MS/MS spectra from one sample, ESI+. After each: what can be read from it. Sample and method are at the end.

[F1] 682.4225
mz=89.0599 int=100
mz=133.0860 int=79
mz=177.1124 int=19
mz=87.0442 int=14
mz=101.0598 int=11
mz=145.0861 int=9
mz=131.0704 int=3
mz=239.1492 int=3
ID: C29H64NO16+; most likely C29H60O16 as [M+NH4]+. No structure assigned. Observed at 4.6 min.
Assigned peaks: 87.0442 C4H7O2+ | 89.0599 C4H9O2+ | 101.0598 C5H9O2+ | 133.0860 C6H13O3+ | 145.0861 C7H13O3+ | 177.1124 C8H17O4+
Structure candidates for C29H60O16 [M+NH4]+, most likely first: OCCOCCOCCOCCOCCOCCOCCOCC(O)COCCOCCOCCOCCOCCOCCO (in silico) (0.09) | COC(O)COCCOCCOCCOCCOCCOCCOCCOCCOCCOCCOCCOCCOCCO (0.05) | OCCOCCOCCOCCOCCOCCOCC(O)CC(O)COCCOCCOCCOCCOCCOCCO (in silico) (0.03) | not listed (0.83)

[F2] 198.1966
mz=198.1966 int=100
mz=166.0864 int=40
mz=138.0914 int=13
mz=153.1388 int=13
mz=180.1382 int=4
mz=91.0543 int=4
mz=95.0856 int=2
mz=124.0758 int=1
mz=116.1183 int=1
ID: Ion formula probably C11H24N3+. This ion alone may not settle the call. Observed at 4.5 min.

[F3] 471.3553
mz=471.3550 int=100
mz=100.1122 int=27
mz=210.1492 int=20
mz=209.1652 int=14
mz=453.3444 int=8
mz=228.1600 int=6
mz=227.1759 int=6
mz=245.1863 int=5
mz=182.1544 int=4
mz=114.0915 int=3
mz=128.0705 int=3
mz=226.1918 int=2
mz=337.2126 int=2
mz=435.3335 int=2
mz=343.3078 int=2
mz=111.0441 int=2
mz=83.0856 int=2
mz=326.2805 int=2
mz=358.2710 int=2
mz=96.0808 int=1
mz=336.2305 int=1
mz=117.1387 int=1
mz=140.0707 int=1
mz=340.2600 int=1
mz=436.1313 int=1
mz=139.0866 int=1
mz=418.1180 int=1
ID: [M+H]+ of C24H46N4O5; a weak lead is NCCCCCCNC(=O)CCCCC(=O)NCCCCCCNC(=O)CCCCC(=O)O or something close to it. Observed at 0.7 min.
Assigned peaks: 83.0856 C6H11+ | 96.0808 C6H10N+ | 100.1122 C6H14N+ | 111.0441 C6H7O2+ | 114.0915 C6H12NO+ | 128.0705 C6H10NO2+ | 182.1544 C11H20NO+ | 209.1652 C12H21N2O+ | 210.1492 C12H20NO2+ | 226.1918 C12H24N3O+ | 227.1759 C12H23N2O2+ | 228.1600 C12H22NO3+ | 245.1863 C12H25N2O3+ | 326.2805 C18H36N3O2+ | 343.3078 C18H39N4O2+ | 358.2710 C18H36N3O4+ | 435.3335 C24H43N4O3+ (loss of 2 H2O) | 453.3444 C24H45N4O4+ (loss of H2O) | 471.3550 C24H47N4O5+ precursor
Structure candidates for C24H46N4O5 [M+H]+, most likely first: NCCCCCCNC(=O)CCCCC(=O)NCCCCCCNC(=O)CCCCC(=O)O (0.23) | not listed (0.77)

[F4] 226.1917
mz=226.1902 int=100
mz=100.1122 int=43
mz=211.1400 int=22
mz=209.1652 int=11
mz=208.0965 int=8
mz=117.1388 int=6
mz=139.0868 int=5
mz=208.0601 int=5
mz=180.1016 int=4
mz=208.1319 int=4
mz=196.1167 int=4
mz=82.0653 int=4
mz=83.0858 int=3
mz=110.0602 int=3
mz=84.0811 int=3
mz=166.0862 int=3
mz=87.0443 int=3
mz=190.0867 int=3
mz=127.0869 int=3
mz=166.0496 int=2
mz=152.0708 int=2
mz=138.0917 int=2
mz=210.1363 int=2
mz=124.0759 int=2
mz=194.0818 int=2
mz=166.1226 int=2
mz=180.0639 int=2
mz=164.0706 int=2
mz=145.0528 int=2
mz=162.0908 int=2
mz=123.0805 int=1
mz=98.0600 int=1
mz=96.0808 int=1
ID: Mass differences fit NH3 to 209.1652. Fragments with one fitting formula: 139.0868 C7H11N2O+, 127.0869 C6H11N2O+, 117.1388 C6H17N2+, 110.0602 C6H8NO+, 100.1122 C6H14N+, 84.0811 C5H10N+, 83.0858 C6H11+, 82.0653 C5H8N+. Observed at 2.3 min.

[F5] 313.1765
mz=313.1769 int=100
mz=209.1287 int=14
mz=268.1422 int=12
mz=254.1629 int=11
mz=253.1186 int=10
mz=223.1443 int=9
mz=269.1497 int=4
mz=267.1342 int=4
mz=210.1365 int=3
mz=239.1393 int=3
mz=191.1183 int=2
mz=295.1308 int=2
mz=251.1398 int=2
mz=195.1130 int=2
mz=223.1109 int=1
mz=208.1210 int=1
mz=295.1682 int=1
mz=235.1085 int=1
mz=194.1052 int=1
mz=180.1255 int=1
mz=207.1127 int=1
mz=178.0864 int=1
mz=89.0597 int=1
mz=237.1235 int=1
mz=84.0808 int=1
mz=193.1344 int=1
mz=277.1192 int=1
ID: Ion formula probably C15H25N2O5+. Observed at 0.7 min.
Assigned peaks: 89.0597 C4H9O2+ | 178.0864 C10H12NO2+ | 191.1183 C11H15N2O+ | 195.1130 C10H15N2O2+ | 207.1127 C11H15N2O2+ | 209.1287 C11H17N2O2+ | 210.1365 C11H18N2O2+• | 223.1443 C12H19N2O2+ (loss of C3H6O3) | 235.1085 C12H15N2O3+ (loss of C3H10O2) | 237.1235 C12H17N2O3+ (loss of C3H8O2) | 239.1393 C12H19N2O3+ (loss of C3H6O2) | 251.1398 C13H19N2O3+ (loss of C2H6O2) | 253.1186 C12H17N2O4+ (loss of C3H8O) | 254.1629 C13H22N2O3+• | 267.1342 C13H19N2O4+ (loss of C2H6O) | 268.1422 C13H20N2O4+• | 269.1497 C13H21N2O4+ (loss of C2H4O) | 313.1769 C15H25N2O5+ precursor

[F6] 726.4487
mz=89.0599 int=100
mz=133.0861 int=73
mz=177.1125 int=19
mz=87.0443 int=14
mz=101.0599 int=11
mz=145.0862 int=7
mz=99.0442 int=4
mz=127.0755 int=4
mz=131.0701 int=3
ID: C31H68NO17+; most likely C31H64O17 as [M+NH4]+. No structure assigned. Class: Glycerolipids. Observed at 4.7 min.
Assigned peaks: 87.0443 C4H7O2+ | 89.0599 C4H9O2+ | 101.0599 C5H9O2+ | 133.0861 C6H13O3+ | 145.0862 C7H13O3+ | 177.1125 C8H17O4+
Structure candidates for C31H64O17 [M+NH4]+, most likely first: OCCOCCOCCOCCOCCOCCOCCOCC(O)COCCOCCOCCOCCOCCOCCOCCO (in silico) (0.07) | OCCOCCOCCOCCOCCOCCOCCOCCOCC(O)COCCOCCOCCOCCOCCOCCO (in silico) (0.03) | not listed (0.90)

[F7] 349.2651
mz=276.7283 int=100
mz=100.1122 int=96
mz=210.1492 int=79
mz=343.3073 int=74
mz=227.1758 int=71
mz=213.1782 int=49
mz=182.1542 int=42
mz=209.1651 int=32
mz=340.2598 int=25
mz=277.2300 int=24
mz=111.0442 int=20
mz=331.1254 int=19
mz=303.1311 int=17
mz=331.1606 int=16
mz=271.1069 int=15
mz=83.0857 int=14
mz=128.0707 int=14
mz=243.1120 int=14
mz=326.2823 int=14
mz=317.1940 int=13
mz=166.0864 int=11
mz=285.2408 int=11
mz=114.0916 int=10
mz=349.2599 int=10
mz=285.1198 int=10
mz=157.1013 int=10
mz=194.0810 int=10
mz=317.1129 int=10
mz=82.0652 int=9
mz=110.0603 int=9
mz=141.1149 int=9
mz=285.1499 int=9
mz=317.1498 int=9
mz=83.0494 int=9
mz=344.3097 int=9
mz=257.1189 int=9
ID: Fragments with one fitting formula: 157.1013 C12H13+, 128.0707 C6H10NO2+, 114.0916 C6H12NO+, 111.0442 C6H7O2+, 110.0603 C6H8NO+, 100.1122 C6H14N+, 83.0857 C6H11+, 83.0494 C5H7O+, 82.0652 C5H8N+. Observed at 4.7 min.

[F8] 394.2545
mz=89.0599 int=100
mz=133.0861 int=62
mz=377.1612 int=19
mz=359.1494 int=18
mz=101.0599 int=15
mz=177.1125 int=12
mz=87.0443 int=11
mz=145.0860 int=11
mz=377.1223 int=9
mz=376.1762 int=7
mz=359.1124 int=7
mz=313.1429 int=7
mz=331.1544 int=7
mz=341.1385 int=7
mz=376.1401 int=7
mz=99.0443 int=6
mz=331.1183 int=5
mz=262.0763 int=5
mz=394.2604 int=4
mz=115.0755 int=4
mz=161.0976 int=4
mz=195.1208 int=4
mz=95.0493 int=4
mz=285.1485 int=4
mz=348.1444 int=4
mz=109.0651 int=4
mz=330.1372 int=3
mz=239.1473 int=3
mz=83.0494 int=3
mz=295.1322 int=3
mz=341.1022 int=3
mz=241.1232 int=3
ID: Fragments with one fitting formula: 145.0860 C7H13O3+, 133.0861 C6H13O3+, 101.0599 C5H9O2+, 99.0443 C5H7O2+, 89.0599 C4H9O2+, 87.0443 C4H7O2+. Commonly read as 133.0861 (polyethylene glycol unit), 89.0599 (polyethylene glycol unit), though other structures fit. Observed at 4.8 min.

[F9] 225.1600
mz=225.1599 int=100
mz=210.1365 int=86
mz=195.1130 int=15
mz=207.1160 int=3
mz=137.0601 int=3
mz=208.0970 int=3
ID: Ion formula probably C12H21N2O2+. Observed at 2.2 min.
Assigned peaks: 195.1130 C10H15N2O2+ (loss of C2H6) | 210.1365 C11H18N2O2+• | 225.1599 C12H21N2O2+ precursor

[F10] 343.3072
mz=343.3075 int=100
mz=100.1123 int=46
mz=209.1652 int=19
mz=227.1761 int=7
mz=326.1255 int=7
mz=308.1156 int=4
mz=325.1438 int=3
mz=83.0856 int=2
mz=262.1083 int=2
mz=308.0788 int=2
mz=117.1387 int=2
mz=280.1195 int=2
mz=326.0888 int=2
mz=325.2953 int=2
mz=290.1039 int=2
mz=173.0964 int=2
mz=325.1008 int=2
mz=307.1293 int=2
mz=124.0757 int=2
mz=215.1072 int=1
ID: [M+H]+ of C18H38N4O2; a weak lead is N,N'-bis(6-aminohexyl)hexanediamide, NCCCCCCNC(=O)CCCCC(=O)NCCCCCCN or something close to it. Observed at 2.4 min.
Assigned peaks: 83.0856 C6H11+ | 100.1123 C6H14N+ | 227.1761 C12H23N2O2+ | 343.3075 C18H39N4O2+ precursor
Structure candidates for C18H38N4O2 [M+H]+, most likely first: N,N'-bis(6-aminohexyl)hexanediamide, NCCCCCCNC(=O)CCCCC(=O)NCCCCCCN (0.35) | not listed (0.65)

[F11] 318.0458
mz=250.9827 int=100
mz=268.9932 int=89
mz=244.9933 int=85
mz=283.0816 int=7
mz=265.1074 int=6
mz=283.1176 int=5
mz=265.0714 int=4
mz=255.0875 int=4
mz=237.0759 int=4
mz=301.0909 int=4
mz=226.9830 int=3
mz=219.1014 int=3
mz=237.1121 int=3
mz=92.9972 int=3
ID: Ranked ion formulas (unconfirmed): C11H12NO10+ 0.76. The first would be C11H11NO10 as [M+H]+. Observed at 2.5 min.

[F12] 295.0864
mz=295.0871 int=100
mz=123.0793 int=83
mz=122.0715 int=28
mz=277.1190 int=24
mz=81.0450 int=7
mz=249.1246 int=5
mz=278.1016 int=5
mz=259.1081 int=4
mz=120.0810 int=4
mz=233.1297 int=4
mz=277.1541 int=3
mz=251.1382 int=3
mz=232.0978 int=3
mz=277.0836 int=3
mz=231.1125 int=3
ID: Fragments with one fitting formula: 122.0715 C6H8N3+, 81.0450 C4H5N2+. Ranked ion formulas (unconfirmed): C12H15N4O3S+ 0.48. Observed at 1.9 min.

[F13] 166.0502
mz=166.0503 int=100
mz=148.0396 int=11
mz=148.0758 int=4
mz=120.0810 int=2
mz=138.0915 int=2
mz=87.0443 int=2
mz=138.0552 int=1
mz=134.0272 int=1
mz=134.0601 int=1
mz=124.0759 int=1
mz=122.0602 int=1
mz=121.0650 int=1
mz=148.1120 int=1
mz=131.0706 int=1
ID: Ion formula probably C8H8NO3+. Observed at 1.0 min.
Assigned peaks: 122.0602 C7H8NO+ (loss of CO2) | 138.0552 C7H8NO2+ (loss of CO) | 148.0396 C8H6NO2+ (loss of H2O) | 166.0503 C8H8NO3+ precursor
Structure candidates for C8H7NO3 [M+H]+, most likely first: Noradrenochrome oxidised, O=C1C=C2C(=NCC2O)CC1=O (0.13) | Formylanthranilic acid, O=CNc1ccccc1C(=O)O (0.05) | not listed (0.82)

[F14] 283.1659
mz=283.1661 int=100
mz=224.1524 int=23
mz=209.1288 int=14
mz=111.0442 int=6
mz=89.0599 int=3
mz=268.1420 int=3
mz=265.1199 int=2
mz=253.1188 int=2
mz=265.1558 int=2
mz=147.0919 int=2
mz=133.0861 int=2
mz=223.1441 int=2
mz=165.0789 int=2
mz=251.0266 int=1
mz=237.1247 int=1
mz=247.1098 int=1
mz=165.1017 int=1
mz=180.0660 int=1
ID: Ion formula probably C14H23N2O4+. Observed at 0.7 min.
Assigned peaks: 111.0442 C6H7O2+ | 147.0919 C9H11N2+ | 209.1288 C11H17N2O2+ (loss of C3H6O2) | 223.1441 C12H19N2O2+ (loss of C2H4O2) | 224.1524 C12H20N2O2+• | 237.1247 C12H17N2O3+ (loss of C2H6O) | 253.1188 C12H17N2O4+ (loss of C2H6) | 265.1558 C14H21N2O3+ (loss of H2O) | 268.1420 C13H20N2O4+• | 283.1661 C14H23N2O4+ precursor

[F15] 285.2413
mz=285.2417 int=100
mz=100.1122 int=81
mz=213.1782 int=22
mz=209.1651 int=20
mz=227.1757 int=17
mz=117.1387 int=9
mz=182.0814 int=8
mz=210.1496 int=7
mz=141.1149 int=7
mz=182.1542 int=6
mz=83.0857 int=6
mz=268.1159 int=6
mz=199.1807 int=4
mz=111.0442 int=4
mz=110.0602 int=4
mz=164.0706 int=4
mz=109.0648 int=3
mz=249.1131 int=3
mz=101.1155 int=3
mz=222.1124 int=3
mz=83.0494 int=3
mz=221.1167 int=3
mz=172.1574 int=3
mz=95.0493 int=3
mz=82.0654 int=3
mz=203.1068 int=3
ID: Fragments with one fitting formula: 83.0857 C6H11+. Observed at 3.7 min.

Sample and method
Source given for the study: environmental samples
Acquired on: Q Exactive
Study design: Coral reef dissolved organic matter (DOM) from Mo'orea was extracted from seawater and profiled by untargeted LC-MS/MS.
Material: seawater DOM (PPL extract)
Method: Q Exactive LC-MS/MS, PPL extract
Setting: coral reef, Mo'orea
Study: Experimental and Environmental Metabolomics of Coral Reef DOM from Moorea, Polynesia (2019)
